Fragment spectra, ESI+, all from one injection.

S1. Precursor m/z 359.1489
[105.032:23] C7H5O+
[121.015:5]
[163.075:100] C10H11O2+
[164.079:7]
[177.097:13]
[179.065:12]
[191.112:8]
[297.247:6]
[357.194:8]
[359.154:5]
Likely formula C20H22O6 ([M+H]+, ion C20H23O6+). This scan alone may not settle the call. Estimated probability 0.82. Eluted at 380 s.

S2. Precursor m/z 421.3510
[85.030:5]
[133.091:20]
[177.113:6]
[239.147:50] C10H23O6+
[240.153:5]
[271.263:9] C17H35O2+
[315.286:7] C19H39O3+
[329.178:5]
[419.267:8]
[421.348:100] C23H49O6+ (precursor)
Ion formula probably C23H49O6+. Estimated probability 0.60. Eluted at 397 s.
Structure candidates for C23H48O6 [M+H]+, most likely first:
2-[2-[2-[2-(2-tridecoxyethoxy)ethoxy]ethoxy]ethoxy]ethanol, CCCCCCCCCCCCCOCCOCCOCCOCCOCCO, p=10%
other, p=90%

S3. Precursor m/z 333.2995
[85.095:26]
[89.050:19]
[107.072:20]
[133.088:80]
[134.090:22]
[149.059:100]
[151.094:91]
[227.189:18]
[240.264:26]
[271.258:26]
No confident match or formula. Eluted at 397 s.

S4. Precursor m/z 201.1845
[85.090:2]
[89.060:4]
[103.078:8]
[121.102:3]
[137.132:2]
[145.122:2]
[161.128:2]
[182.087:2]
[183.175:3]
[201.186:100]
Ion formula C12H25O2+; adduct and structure open. Eluted at 375 s.

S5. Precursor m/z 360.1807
[105.029:11]
[130.051:7]
[163.038:6] C9H7O3+
[163.074:100] C10H11O2+
[164.082:10]
[246.981:9]
[300.202:9]
[341.178:9]
[358.227:9]
[358.263:6]
Likely Di(propylene glycol) dibenzoate, CC(COCC(C)OC(=O)c1ccccc1)OC(=O)c1ccccc1 or a close isomer (C20H22O5, [M+NH4]+). Estimated probability 0.81. Eluted at 353 s.
Structure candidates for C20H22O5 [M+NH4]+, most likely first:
Di(propylene glycol) dibenzoate, CC(COCC(C)OC(=O)c1ccccc1)OC(=O)c1ccccc1, p=49%
2-(2-benzoyloxypropoxy)propyl benzoate, CC(COC(=O)c1ccccc1)OCC(C)OC(=O)c1ccccc1, p=21%
2-(1-benzoyloxypropan-2-yloxy)propyl benzoate, CC(COC(=O)c1ccccc1)OC(C)COC(=O)c1ccccc1, p=11%
3-(3-benzoyloxypropoxy)propyl benzoate, O=C(OCCCOCCCOC(=O)c1ccccc1)c1ccccc1, p=9%
other, p=10%

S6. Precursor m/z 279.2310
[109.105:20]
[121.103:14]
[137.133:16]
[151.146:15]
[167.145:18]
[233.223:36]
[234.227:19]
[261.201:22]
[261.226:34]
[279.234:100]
Ion formula probably C18H31O2+. Eluted at 387 s.

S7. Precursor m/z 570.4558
[133.084:10]
[177.113:8] C8H17O4+
[221.131:4] C17H17+
[271.246:3]
[371.214:3]
[371.228:4] C16H35O9+
[553.309:3]
[553.425:23] C29H61O9+ loss of NH3
[554.430:9]
[570.452:100] C29H64NO9+ (precursor)
Ion formula C29H64NO9+; adduct and structure open. Likely class: Organooxygen compounds. This scan alone may not settle the call. Estimated probability 0.95. Eluted at 394 s.

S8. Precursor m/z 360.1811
[105.033:14] C7H5O+
[163.074:100] C10H11O2+
[164.078:13]
[M+NH4]+ of C20H22O5; best candidate, uncertain: Di(propylene glycol) dibenzoate, CC(COCC(C)OC(=O)c1ccccc1)OC(=O)c1ccccc1. Likely class: Benzene and substituted derivatives. Estimated probability 0.63. Eluted at 354 s.
Structure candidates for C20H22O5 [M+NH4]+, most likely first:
Di(propylene glycol) dibenzoate, CC(COCC(C)OC(=O)c1ccccc1)OC(=O)c1ccccc1, p=63%
2-(2-benzoyloxypropoxy)propyl benzoate, CC(COC(=O)c1ccccc1)OCC(C)OC(=O)c1ccccc1, p=14%
2-(1-benzoyloxypropan-2-yloxy)propyl benzoate, CC(COC(=O)c1ccccc1)OC(C)COC(=O)c1ccccc1, p=6%
3-(3-benzoyloxypropoxy)propyl benzoate, O=C(OCCCOCCCOC(=O)c1ccccc1)c1ccccc1, p=4%
other, p=13%

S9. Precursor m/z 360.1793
[105.033:11] C7H5O+
[163.074:100] C10H11O2+
[164.077:10]
[M+NH4]+ of C20H22O5; best candidate, uncertain: Di(propylene glycol) dibenzoate, CC(COCC(C)OC(=O)c1ccccc1)OC(=O)c1ccccc1. Estimated probability 0.63. Eluted at 362 s.
Structure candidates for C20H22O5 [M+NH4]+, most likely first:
Di(propylene glycol) dibenzoate, CC(COCC(C)OC(=O)c1ccccc1)OC(=O)c1ccccc1, p=63%
2-(2-benzoyloxypropoxy)propyl benzoate, CC(COC(=O)c1ccccc1)OCC(C)OC(=O)c1ccccc1, p=14%
2-(1-benzoyloxypropan-2-yloxy)propyl benzoate, CC(COC(=O)c1ccccc1)OC(C)COC(=O)c1ccccc1, p=6%
3-(3-benzoyloxypropoxy)propyl benzoate, O=C(OCCCOCCCOC(=O)c1ccccc1)c1ccccc1, p=4%
other, p=13%

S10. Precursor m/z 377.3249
[89.060:11]
[97.114:6]
[99.110:8]
[127.150:8] C9H19+
[133.088:6]
[151.077:5]
[177.116:6]
[195.121:62] C8H19O5+
[375.337:5]
[377.323:100] C21H45O5+ (precursor)
Ion formula probably C21H45O5+. Estimated probability 0.58. Eluted at 396 s.
Structure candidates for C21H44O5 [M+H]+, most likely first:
2-[2-[2-(2-tridecoxyethoxy)ethoxy]ethoxy]ethanol, CCCCCCCCCCCCCOCCOCCOCCOCCO, p=38%
other, p=62%

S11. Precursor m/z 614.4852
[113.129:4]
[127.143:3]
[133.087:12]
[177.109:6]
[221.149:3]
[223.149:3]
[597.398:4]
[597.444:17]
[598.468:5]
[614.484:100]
Ion formula probably C31H68NO10+. This scan alone may not settle the call. Eluted at 396 s.

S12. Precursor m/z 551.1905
[105.037:14]
[149.058:100] C9H9O2+
[150.063:11]
[163.079:16]
[193.085:63] C11H13O3+
[194.088:11]
[333.081:13] C13H17O10+
[341.103:35] C19H17O6+
[342.111:8]
[388.295:5]
Ion formula probably C30H31O10+. This ion alone may not settle the call. Estimated probability 0.82. Eluted at 363 s.

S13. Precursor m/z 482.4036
[133.084:11]
[177.114:10]
[178.108:8] C7H16NO4+
[283.174:18] C12H27O7+
[465.257:6]
[465.306:8]
[465.378:100] C25H53O7+ loss of NH3
[466.382:32]
[467.381:6]
[482.404:55] C25H56NO7+ (precursor)
Likely formula C25H52O7 ([M+NH4]+, ion C25H56NO7+). Estimated probability 0.85. Eluted at 396 s.
Structure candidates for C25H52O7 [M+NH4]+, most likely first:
CCCCCCCCCCCCCOCCOCCOCCOCCOCCOCCO, p=33%
CC(C)CCCCCCCCCCOCCOCCOCCOCCOCCOCCO, p=15%
other, p=52%

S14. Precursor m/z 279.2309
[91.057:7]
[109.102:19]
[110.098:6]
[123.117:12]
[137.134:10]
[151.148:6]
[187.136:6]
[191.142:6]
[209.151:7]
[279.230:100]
Ion formula C18H31O2+; adduct and structure open. Eluted at 351 s.

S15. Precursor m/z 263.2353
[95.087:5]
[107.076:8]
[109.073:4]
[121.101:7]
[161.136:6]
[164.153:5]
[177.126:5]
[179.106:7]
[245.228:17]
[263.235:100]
Ion formula probably C18H31O+. Eluted at 374 s.

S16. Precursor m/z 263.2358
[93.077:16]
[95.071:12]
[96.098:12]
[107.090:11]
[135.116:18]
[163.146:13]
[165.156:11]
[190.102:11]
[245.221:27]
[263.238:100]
Ion formula probably C18H31O+. This scan alone may not settle the call. Some main peaks are unassigned, so the spectrum may be mixed. Eluted at 369 s.

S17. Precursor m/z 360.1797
[105.036:11]
[106.033:5]
[137.135:4]
[163.037:6]
[163.074:100] C10H11O2+
[164.078:14]
[187.124:4]
[265.180:5]
[288.172:4]
[327.272:5]
Ion formula probably C20H26NO5+. This scan alone may not settle the call. Estimated probability 0.88. Eluted at 359 s.

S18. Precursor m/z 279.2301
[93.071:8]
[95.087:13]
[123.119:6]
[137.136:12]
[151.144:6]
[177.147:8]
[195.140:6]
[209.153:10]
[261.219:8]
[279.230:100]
Ion formula probably C18H31O2+. Eluted at 355 s.

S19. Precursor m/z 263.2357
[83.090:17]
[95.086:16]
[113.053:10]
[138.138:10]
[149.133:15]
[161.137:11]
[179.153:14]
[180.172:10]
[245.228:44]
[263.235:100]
Ion formula probably C18H31O+. Eluted at 363 s.

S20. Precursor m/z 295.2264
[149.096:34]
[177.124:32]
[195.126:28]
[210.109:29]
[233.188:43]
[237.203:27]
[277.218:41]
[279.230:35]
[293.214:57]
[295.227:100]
Ion formula C18H31O3+; adduct and structure open. Some main peaks are unassigned, so the spectrum may be mixed. Eluted at 351 s.

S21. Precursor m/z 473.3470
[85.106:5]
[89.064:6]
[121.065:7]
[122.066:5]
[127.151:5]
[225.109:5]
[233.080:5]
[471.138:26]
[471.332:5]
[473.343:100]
Ion formula probably C24H50NaO7+. This ion alone may not settle the call. Eluted at 380 s.

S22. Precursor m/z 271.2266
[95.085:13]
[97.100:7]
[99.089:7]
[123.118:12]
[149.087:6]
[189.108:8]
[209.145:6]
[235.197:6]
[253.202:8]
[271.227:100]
Ion formula probably C16H31O3+. This scan alone may not settle the call. Eluted at 352 s.

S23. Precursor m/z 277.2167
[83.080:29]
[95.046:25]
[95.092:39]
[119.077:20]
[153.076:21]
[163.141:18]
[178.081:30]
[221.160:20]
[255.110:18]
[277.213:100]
Ion formula probably C18H29O2+. This scan alone may not settle the call. Some main peaks are unassigned, so the spectrum may be mixed. Eluted at 370 s.

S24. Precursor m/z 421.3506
[85.101:10] C6H13+
[89.060:10]
[133.085:27]
[177.122:9]
[180.994:10]
[239.148:75] C10H23O6+
[240.147:11]
[333.191:10]
[419.278:18]
[421.351:100] C23H49O6+ (precursor)
Likely formula C23H48O6 ([M+H]+, ion C23H49O6+). Estimated probability 0.85. Eluted at 395 s.
Structure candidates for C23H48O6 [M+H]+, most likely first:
2-[2-[2-[2-(2-tridecoxyethoxy)ethoxy]ethoxy]ethoxy]ethanol, CCCCCCCCCCCCCOCCOCCOCCOCCOCCO, p=37%
CCCCCCCOCCOCCOCCOCCOCCOCCCCCC, p=11%
CCCCCCCC(CCCCC)OCCOCCOCCOCCOCCO, p=6%
CCCCCCCCC(CCCC)OCCOCCOCCOCCOCCO, p=4%
CCCCCCCCOCCOCCOCCOCCOCCOCCCCC, p=3%
other, p=39%

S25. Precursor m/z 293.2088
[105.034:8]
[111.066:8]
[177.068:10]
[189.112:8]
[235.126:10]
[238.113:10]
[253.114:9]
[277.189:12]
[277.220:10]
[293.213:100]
Ion formula probably C18H29O3+. This scan alone may not settle the call. Eluted at 354 s.

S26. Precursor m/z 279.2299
[81.069:7] C6H9+
[95.085:20] C7H11+
[109.102:12] C8H13+
[123.117:13] C9H15+
[137.134:11] C10H17+
[151.149:4] C11H19+
[195.134:4]
[209.154:10] C13H21O2+ loss of C5H10
[261.220:9] C18H29O+ loss of H2O
[279.231:100] C18H31O2+ (precursor)
Ion formula C18H31O2+; adduct and structure open. Likely class: Fatty Acyls. Estimated probability 1.00. Eluted at 352 s.

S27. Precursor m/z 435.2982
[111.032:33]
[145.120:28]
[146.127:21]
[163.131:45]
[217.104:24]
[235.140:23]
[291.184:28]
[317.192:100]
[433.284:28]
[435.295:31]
Ion formula probably C22H43O8+. This scan alone may not settle the call. Some main peaks are unassigned, so the spectrum may be mixed. Eluted at 360 s.

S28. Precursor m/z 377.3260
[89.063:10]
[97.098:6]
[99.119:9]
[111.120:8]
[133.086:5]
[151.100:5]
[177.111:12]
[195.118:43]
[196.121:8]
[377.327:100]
Likely formula C21H44O5 ([M+H]+, ion C21H45O5+). Eluted at 398 s.

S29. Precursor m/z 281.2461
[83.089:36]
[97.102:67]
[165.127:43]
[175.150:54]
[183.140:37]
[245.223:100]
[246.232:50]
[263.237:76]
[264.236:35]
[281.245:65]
Ion formula C18H33O2+; adduct and structure open. Eluted at 368 s.

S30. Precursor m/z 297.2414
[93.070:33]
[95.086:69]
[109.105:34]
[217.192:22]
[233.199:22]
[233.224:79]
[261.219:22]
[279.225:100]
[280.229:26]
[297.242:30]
Ion formula probably C18H33O3+. Some main peaks are unassigned, so the spectrum may be mixed. Eluted at 390 s.

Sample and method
Source given for the study: environmental samples
Mass spectrometer: maXis
Study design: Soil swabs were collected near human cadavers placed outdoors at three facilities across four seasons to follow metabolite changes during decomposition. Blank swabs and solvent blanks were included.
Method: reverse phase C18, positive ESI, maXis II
Setting: temperate forest facility
Treatment: cadaver decomposition
Material: soil swab near human cadaver
Dataset: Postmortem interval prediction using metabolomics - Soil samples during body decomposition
